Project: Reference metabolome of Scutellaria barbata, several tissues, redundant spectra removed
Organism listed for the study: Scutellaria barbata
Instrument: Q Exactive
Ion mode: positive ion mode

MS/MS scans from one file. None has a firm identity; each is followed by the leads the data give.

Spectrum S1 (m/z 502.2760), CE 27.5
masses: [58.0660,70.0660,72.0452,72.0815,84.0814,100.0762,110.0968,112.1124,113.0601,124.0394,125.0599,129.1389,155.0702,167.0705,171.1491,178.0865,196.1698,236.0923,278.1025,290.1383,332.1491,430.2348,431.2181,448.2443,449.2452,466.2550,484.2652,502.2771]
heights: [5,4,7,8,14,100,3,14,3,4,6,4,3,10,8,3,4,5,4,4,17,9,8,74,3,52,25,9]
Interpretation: Losses from the precursor: H2O to 484.2652, 2 H2O to 466.2550, 3 H2O to 448.2443. Candidate ion formulas, none certain: C23H40N3O9+ 0.81. Top candidate: [M+H]+ of C23H39N3O9. If C23H40N3O9+: main product ions: 484.2652 C23H38N3O8+, 466.2550 C23H36N3O7+, 448.2443 C23H34N3O6+, 431.2181 C23H31N2O6+, 430.2348 C23H32N3O5+, 236.0923 C12H14NO4+, 171.1491 C9H19N2O+, 167.0705 C9H11O3+, 129.1389 C7H17N2+, 125.0599 C7H9O2+, 124.0394 C6H6NO2+, 112.1124 C7H14N+, 100.0762 C5H10NO+, 84.0814 C5H10N+, 72.0815 C4H10N+, 72.0452 C3H6NO+, 58.0660 C3H8N+. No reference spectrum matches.

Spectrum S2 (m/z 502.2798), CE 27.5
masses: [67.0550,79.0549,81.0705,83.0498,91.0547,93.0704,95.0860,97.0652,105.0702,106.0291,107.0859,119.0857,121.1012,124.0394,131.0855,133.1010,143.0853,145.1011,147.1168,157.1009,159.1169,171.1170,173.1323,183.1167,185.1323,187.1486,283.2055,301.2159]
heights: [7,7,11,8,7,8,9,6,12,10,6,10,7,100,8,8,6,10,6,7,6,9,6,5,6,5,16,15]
assignment: ["C5H7+","C6H7+","C6H9+","C5H7O+","C7H7+","C7H9+","C7H11+","C6H9O+","C8H9+",null,"C8H11+","C9H11+","C9H13+",null,"C10H11+","C10H13+","C11H11+","C11H13+","C11H15+","C12H13+","C12H15+","C13H15+","C13H17+","C14H15+","C14H17+","C14H19+","C20H27O+","C20H29O2+"]
Interpretation: Ion formula probably C28H40NO7+.

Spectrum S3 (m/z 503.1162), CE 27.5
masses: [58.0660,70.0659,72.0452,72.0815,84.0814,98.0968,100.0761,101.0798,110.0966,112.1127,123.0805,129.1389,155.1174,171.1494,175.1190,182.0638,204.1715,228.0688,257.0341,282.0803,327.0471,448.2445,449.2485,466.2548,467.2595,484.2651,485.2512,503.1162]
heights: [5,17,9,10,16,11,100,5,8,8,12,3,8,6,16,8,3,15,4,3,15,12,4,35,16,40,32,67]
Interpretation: Small ions: 171.1494 C9H19N2O+, 123.0805 C8H11O+, 112.1127 C7H14N+, 110.0966 C7H12N+, 100.0761 C5H10NO+, 98.0968 C6H12N+, 84.0814 C5H10N+. No confident formula. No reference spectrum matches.

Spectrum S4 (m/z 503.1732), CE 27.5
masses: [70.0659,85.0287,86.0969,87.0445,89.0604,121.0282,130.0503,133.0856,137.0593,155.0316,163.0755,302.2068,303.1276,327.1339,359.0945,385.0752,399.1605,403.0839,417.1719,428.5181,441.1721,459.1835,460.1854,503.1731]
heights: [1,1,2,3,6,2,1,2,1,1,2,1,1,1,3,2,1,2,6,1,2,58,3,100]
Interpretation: Losses from the precursor: CO2 to 459.1835. Small ions: 89.0604 C4H9O2+, 87.0445 C4H7O2+. No confident formula. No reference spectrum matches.

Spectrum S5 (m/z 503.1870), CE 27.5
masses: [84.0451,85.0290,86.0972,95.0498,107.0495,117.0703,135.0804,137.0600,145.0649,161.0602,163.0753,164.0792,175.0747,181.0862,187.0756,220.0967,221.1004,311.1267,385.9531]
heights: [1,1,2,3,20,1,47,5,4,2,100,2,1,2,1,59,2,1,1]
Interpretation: Candidate ion formulas, none certain: C21H31N2O12+ 0.73. If C21H31N2O12+: peaks explained: 220.0967 C12H14NO3+, 163.0753 C10H11O2+, 137.0600 C8H9O2+, 135.0804 C9H11O+, 107.0495 C7H7O+. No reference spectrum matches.

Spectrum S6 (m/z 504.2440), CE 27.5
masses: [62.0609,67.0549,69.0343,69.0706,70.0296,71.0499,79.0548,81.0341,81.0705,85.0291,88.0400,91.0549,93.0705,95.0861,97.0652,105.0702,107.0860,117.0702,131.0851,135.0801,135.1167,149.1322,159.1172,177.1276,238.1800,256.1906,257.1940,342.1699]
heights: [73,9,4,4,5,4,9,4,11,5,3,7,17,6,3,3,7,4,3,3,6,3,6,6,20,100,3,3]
assignment: ["C2H8NO+","C5H7+",null,null,"C3H4NO+","C4H7O+","C6H7+",null,"C6H9+","C4H5O2+",null,"C7H7+","C7H9+","C7H11+",null,null,"C8H11+","C9H9+",null,null,"C10H15+",null,"C12H15+","C12H17O+","C14H24NO2+","C14H26NO3+",null,null]
Interpretation: Ion formula probably C23H38NO11+.

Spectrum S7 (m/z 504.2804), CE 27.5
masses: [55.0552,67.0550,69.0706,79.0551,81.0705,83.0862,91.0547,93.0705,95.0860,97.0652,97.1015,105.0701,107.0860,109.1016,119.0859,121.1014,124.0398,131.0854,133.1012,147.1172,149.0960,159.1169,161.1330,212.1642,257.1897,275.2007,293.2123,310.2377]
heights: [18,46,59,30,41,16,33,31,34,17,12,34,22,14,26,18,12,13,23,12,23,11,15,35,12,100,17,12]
assignment: ["C4H7+","C5H7+","C5H9+","C6H7+","C6H9+","C6H11+","C7H7+","C7H9+","C7H11+","C6H9O+","C7H13+","C8H9+","C8H11+","C8H13+","C9H11+","C9H13+",null,"C10H11+","C10H13+","C11H15+","C10H13O+","C12H15+","C12H17+","C12H22NO2+","C18H25O+","C18H27O2+","C18H29O3+","C18H32NO3+"]
Interpretation: Ion formula probably C24H42NO10+.

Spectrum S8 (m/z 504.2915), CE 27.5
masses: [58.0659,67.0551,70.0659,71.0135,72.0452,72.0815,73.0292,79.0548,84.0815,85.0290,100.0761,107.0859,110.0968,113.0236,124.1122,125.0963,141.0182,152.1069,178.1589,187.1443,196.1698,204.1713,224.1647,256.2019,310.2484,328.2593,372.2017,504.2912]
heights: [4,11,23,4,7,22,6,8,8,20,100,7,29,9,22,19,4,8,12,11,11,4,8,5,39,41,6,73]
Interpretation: Losses from the precursor: C6H8O6 to 328.2593. Small ions: 152.1069 C9H14NO+, 125.0963 C8H13O+, 124.1122 C8H14N+, 113.0236 C5H5O3+, 110.0968 C7H12N+, 107.0859 C8H11+, 100.0761 C5H10NO+, 85.0290 C4H5O2+, 84.0815 C5H10N+, 79.0548 C6H7+. Candidate ion formulas, none certain: C23H42N3O9+ 0.27. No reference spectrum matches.

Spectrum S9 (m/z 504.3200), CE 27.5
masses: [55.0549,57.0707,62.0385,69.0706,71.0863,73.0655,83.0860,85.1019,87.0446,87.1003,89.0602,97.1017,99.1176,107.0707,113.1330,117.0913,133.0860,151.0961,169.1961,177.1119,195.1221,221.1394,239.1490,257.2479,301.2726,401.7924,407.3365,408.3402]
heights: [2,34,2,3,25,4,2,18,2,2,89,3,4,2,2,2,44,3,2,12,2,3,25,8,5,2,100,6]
assignment: [null,"C4H9+",null,null,"C5H11+",null,null,"C6H13+",null,null,"C4H9O2+",null,"C7H15+",null,null,null,"C6H13O3+",null,null,"C8H17O4+",null,null,"C10H23O6+","C16H33O2+",null,null,"C22H47O6+ loss of H3NO3S",null]
Interpretation: [M+NH4]+ of C22H46O9S; probably C12-alkyl-5-ethoxy-sulfate, CCCCCCCCCCCCOCCOCCOCCOCCOCCOS(=O)(=O)O or a near isomer. Class: Organic sulfuric acids and derivatives.
Possible structures for C22H46O9S [M+NH4]+ (probability): 0.73 C12-alkyl-5-ethoxy-sulfate, CCCCCCCCCCCCOCCOCCOCCOCCOCCOS(=O)(=O)O; 0.27 something else

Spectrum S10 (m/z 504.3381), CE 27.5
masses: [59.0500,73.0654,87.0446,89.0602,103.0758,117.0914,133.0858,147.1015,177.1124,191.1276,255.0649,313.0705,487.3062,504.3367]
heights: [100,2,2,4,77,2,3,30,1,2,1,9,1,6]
assignment: ["C3H7O+",null,null,"C4H9O2+","C5H11O2+",null,null,"C7H15O3+",null,null,null,null,null,"C22H50NO11+ (precursor)"]
Interpretation: [M+NH4]+ of C22H46O11; a weak lead is COCCOCCOCCOCCOCCOCCOCCOCCOCCOCCOC or something close to it.
Possible structures for C22H46O11 [M+NH4]+ (probability): 0.41 COCCOCCOCCOCCOCCOCCOCCOCCOCCOCCOC; 0.59 something else

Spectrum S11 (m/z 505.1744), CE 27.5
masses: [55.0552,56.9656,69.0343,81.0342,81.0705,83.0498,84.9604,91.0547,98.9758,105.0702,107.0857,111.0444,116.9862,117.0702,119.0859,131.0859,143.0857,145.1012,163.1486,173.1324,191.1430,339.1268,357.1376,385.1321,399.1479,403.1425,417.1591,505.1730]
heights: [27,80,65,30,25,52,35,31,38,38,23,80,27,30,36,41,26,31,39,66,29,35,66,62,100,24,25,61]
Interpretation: Small ions: 173.1324 C13H17+, 163.1486 C12H19+, 145.1012 C11H13+, 143.0857 C11H11+, 131.0859 C10H11+, 119.0859 C9H11+, 117.0702 C9H9+, 111.0444 C6H7O2+, 107.0857 C8H11+, 105.0702 C8H9+, 91.0547 C7H7+, 83.0498 C5H7O+, 81.0705 C6H9+, 81.0342 C5H5O+. No confident formula. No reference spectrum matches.

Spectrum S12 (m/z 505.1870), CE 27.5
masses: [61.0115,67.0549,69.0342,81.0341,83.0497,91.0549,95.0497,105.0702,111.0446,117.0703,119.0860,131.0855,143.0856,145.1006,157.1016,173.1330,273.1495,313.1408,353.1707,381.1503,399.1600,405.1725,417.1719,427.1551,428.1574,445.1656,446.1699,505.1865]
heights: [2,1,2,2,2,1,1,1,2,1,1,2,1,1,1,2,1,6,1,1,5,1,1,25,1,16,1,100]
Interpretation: Losses from the precursor: C2H4O2 to 445.1656. Small ions: 173.1330 C13H17+, 157.1016 C12H13+, 131.0855 C10H11+, 119.0860 C9H11+, 111.0446 C6H7O2+, 105.0702 C8H9+, 83.0497 C5H7O+, 81.0341 C5H5O+. No confident formula. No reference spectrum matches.

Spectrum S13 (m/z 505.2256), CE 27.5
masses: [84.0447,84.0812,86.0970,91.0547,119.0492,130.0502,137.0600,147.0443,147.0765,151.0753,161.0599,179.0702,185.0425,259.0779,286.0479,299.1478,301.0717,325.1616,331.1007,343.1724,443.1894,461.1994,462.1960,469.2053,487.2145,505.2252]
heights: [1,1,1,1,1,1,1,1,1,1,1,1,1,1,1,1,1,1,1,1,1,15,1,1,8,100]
assignment: [null,null,null,"C7H7+","C8H7O+",null,"C8H9O2+","C9H7O2+",null,"C9H11O2+","C10H9O2+","C10H11O3+","C6H10NaO5+",null,null,"C13H24NaO6+",null,null,"C12H20NaO9+","C15H28NaO7+","C19H32NaO10+ loss of C2H6O2","C19H34NaO11+ loss of C2H4O",null,null,"C21H36NaO11+ loss of H2O","C21H38NaO12+ (precursor)"]
Interpretation: Ion formula probably C21H38NaO12+.

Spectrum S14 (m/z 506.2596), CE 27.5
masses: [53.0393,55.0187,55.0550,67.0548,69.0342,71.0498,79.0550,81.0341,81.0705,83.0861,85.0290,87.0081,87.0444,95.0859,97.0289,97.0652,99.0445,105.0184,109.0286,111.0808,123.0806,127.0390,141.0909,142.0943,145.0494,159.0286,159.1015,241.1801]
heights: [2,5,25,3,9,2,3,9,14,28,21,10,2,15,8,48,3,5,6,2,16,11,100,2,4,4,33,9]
assignment: [null,"C3H3O+","C4H7+",null,"C4H5O+",null,null,"C5H5O+","C6H9+","C6H11+","C4H5O2+","C3H3O3+",null,"C7H11+","C5H5O2+","C6H9O+",null,"C3H5O4+","C6H5O2+",null,"C8H11O+","C6H7O3+","C8H13O2+",null,"C6H9O4+",null,"C8H15O3+","C14H25O3+"]
Interpretation: Ion formula probably C23H40NO11+.

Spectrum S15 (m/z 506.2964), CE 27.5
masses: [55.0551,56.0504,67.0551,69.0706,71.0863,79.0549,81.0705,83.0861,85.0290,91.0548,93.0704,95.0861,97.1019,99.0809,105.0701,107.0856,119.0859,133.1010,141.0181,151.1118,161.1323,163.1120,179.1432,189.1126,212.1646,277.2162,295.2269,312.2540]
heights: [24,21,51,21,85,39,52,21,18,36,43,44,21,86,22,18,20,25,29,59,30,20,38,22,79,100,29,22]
assignment: ["C4H7+",null,"C5H7+","C5H9+","C5H11+","C6H7+","C6H9+","C6H11+","C4H5O2+","C7H7+","C7H9+","C7H11+","C7H13+","C6H11O+","C8H9+","C8H11+","C9H11+","C10H13+","C6H5O4+","C10H15O+","C12H17+","C11H15O+","C12H19O+","C9H17O4+","C12H22NO2+","C18H29O2+","C18H31O3+","C18H34NO3+"]
Interpretation: Ion formula probably C24H44NO10+.
